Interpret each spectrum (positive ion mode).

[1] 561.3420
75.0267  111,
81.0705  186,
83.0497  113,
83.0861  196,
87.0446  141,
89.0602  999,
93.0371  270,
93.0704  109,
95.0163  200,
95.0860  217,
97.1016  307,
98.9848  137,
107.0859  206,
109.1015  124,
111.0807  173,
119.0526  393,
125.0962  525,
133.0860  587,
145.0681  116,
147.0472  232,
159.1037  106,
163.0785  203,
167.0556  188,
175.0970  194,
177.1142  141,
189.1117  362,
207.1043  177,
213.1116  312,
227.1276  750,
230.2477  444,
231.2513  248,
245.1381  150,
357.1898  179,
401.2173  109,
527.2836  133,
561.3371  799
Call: Fragments with one fitting formula: 133.0860 C6H13O3+, 125.0962 C8H13O+, 111.0807 C7H11O+, 109.1015 C8H13+, 107.0859 C8H11+, 97.1016 C7H13+, 95.0860 C7H11+, 93.0704 C7H9+, 89.0602 C4H9O2+, 87.0446 C4H7O2+, 83.0861 C6H11+, 83.0497 C5H7O+, 81.0705 C6H9+. Possible markers: 133.0860 (polyethylene glycol unit), 89.0602 (polyethylene glycol unit). Elutes at 284 s.

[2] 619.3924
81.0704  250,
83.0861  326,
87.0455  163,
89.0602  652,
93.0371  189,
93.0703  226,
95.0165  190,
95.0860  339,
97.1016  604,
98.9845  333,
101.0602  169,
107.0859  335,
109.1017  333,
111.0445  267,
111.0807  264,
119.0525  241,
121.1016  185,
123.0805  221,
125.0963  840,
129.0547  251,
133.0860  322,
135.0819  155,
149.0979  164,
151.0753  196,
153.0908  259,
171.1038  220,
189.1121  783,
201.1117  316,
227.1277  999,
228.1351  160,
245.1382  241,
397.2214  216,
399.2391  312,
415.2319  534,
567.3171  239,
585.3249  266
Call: Fragments with one fitting formula: 133.0860 C6H13O3+, 129.0547 C6H9O3+, 125.0963 C8H13O+, 123.0805 C8H11O+, 121.1016 C9H13+, 111.0807 C7H11O+, 111.0445 C6H7O2+, 109.1017 C8H13+, 107.0859 C8H11+, 101.0602 C5H9O2+, 97.1016 C7H13+, 95.0860 C7H11+, 93.0703 C7H9+, 89.0602 C4H9O2+, 83.0861 C6H11+, 81.0704 C6H9+. Possible markers: 133.0860 (polyethylene glycol unit), 89.0602 (polyethylene glycol unit). Elutes at 283 s.

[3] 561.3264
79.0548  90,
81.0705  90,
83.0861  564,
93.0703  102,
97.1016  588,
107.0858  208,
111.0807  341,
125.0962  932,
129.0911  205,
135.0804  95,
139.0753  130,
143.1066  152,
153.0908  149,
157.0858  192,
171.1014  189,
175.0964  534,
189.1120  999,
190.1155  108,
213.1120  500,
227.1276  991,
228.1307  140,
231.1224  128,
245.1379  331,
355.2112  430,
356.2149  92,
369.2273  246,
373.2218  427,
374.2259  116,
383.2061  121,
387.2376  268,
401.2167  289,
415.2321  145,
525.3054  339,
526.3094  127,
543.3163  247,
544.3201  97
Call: Ion formula probably C28H49O11+. Elutes at 281 s.
Peaks: 543.3163 C28H47O10+ (H2O lost) | 525.3054 C28H45O9+ (2 H2O lost) | 415.2321 C21H35O8+ | 401.2167 C20H33O8+ | 387.2376 C20H35O7+ | 383.2061 C20H31O7+ | 373.2218 C19H33O7+ | 369.2273 C20H33O6+ | 355.2112 C19H31O6+ | 245.1379 C12H21O5+ | 231.1224 C11H19O5+ | 227.1276 C12H19O4+ | 213.1120 C11H17O4+ | 189.1120 C9H17O4+ | 175.0964 C8H15O4+ | 171.1014 C9H15O3+ | 157.0858 C8H13O3+ | 153.0908 C9H13O2+ | 143.1066 C8H15O2+ | 139.0753 C8H11O2+ | 135.0804 C9H11O+ | 129.0911 C7H13O2+ | 125.0962 C8H13O+ | 111.0807 C7H11O+ | 107.0858 C8H11+ | 97.1016 C7H13+ | 93.0703 C7H9+ | 83.0861 C6H11+ | 81.0705 C6H9+ | 79.0548 C6H7+

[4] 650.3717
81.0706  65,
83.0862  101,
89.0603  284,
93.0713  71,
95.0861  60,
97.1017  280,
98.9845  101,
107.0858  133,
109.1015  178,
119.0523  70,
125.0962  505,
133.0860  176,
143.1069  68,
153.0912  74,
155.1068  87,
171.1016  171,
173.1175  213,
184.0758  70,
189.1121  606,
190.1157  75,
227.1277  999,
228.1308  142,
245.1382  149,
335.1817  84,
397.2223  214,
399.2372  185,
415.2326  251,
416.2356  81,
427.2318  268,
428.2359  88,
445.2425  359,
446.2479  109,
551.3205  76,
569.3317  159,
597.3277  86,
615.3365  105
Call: Ion formula probably C31H56NO13+. Elutes at 283 s.
Peaks: 615.3365 C31H51O12+ (H2O + NH3 lost) | 597.3277 C31H49O11+ (2 H2O + NH3 lost) | 569.3317 C30H49O10+ (CH7NO3 lost) | 551.3205 C30H47O9+ (CH9NO4 lost) | 445.2425 C22H37O9+ | 427.2318 C22H35O8+ | 415.2326 C21H35O8+ | 399.2372 C21H35O7+ | 397.2223 C21H33O7+ | 245.1382 C12H21O5+ | 227.1277 C12H19O4+ | 189.1121 C9H17O4+ | 184.0758 C12H10NO+ | 173.1175 C9H17O3+ | 171.1016 C9H15O3+ | 155.1068 C9H15O2+ | 153.0912 C9H13O2+ | 143.1069 C8H15O2+ | 133.0860 C6H13O3+ | 125.0962 C8H13O+ | 109.1015 C8H13+ | 107.0858 C8H11+ | 97.1017 C7H13+ | 95.0861 C7H11+ | 89.0603 C4H9O2+ | 83.0862 C6H11+ | 81.0706 C6H9+

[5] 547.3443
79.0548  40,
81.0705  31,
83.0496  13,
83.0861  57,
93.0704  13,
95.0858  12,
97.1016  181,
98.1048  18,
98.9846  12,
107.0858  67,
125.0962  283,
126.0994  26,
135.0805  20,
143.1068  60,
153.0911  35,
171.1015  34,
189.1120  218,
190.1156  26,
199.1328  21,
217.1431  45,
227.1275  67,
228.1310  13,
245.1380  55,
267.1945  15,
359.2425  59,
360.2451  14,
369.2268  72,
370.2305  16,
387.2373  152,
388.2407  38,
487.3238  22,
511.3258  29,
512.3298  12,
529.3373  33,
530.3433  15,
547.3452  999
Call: C28H51O10+; most likely C28H50O10 as [M+H]+. No structure assigned. Confidence 0.85. Elutes at 281 s.
Peaks: 547.3452 C28H51O10+ (precursor) | 529.3373 C28H49O9+ (H2O lost) | 511.3258 C28H47O8+ (2 H2O lost) | 387.2373 C20H35O7+ | 369.2268 C20H33O6+ | 359.2425 C19H35O6+ | 267.1945 C16H27O3+ | 245.1380 C12H21O5+ | 227.1275 C12H19O4+ | 217.1431 C11H21O4+ | 199.1328 C11H19O3+ | 189.1120 C9H17O4+ | 171.1015 C9H15O3+ | 153.0911 C9H13O2+ | 143.1068 C8H15O2+ | 135.0805 C9H11O+ | 125.0962 C8H13O+ | 107.0858 C8H11+ | 97.1016 C7H13+ | 95.0858 C7H11+ | 93.0704 C7H9+ | 83.0861 C6H11+ | 83.0496 C5H7O+ | 81.0705 C6H9+ | 79.0548 C6H7+

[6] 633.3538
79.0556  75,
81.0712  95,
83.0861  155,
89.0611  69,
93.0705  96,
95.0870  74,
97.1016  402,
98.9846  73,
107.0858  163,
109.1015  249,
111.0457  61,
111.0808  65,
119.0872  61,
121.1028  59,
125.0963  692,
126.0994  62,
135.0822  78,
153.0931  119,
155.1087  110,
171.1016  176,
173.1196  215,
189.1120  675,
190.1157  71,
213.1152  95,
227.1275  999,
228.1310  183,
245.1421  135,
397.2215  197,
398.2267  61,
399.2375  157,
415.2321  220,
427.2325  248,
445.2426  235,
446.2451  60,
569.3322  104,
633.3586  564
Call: Fragments with one fitting formula: 125.0963 C8H13O+, 111.0808 C7H11O+, 109.1015 C8H13+, 107.0858 C8H11+, 97.1016 C7H13+, 93.0705 C7H9+, 83.0861 C6H11+. Elutes at 282 s.

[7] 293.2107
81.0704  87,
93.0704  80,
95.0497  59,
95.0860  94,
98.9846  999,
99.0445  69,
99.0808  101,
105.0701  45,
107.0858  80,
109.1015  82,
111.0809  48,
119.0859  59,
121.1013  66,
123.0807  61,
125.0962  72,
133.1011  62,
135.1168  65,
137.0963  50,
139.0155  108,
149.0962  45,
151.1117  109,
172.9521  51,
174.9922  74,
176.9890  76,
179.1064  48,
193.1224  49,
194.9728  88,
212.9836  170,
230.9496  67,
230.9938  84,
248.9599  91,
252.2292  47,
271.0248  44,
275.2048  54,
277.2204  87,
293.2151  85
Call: Composition C18H29O3+; not identified further. This scan alone may not settle the call. Some main peaks are unassigned, so the spectrum may be mixed. Elutes at 285 s.

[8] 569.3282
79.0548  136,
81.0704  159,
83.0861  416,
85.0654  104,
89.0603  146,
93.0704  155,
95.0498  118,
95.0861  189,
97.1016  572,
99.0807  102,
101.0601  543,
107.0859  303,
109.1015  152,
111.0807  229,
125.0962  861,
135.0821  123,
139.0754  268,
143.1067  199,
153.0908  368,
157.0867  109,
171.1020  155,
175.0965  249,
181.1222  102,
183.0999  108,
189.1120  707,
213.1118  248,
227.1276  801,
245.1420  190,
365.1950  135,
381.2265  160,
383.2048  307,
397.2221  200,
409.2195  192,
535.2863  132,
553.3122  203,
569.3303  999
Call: Ion formula probably C28H50NaO10+. Elutes at 284 s.
Peaks: 569.3303 C28H50NaO10+ (precursor) | 409.2195 C20H34NaO7+ | 397.2221 C21H33O7+ | 383.2048 C18H32NaO7+ | 365.1950 C18H30NaO6+ | 227.1276 C12H19O4+ | 213.1118 C11H17O4+ | 189.1120 C9H17O4+ | 183.0999 C8H16NaO3+ | 181.1222 C11H17O2+ | 175.0965 C8H15O4+ | 171.1020 C9H15O3+ | 157.0867 C8H13O3+ | 153.0908 C9H13O2+ | 143.1067 C8H15O2+ | 139.0754 C8H11O2+ | 125.0962 C8H13O+ | 111.0807 C7H11O+ | 109.1015 C8H13+ | 107.0859 C8H11+ | 101.0601 C5H9O2+ | 99.0807 C6H11O+ | 97.1016 C7H13+ | 95.0861 C7H11+ | 95.0498 C6H7O+ | 93.0704 C7H9+ | 89.0603 C4H9O2+ | 85.0654 C5H9O+ | 83.0861 C6H11+ | 81.0704 C6H9+ | 79.0548 C6H7+

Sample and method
Listed for the study as a whole: Homo sapiens, environmental samples
Instrument: Orbitrap (Q-Exactive)
Preparation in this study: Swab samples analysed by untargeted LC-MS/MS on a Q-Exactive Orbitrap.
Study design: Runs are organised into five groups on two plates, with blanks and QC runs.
Material: swab
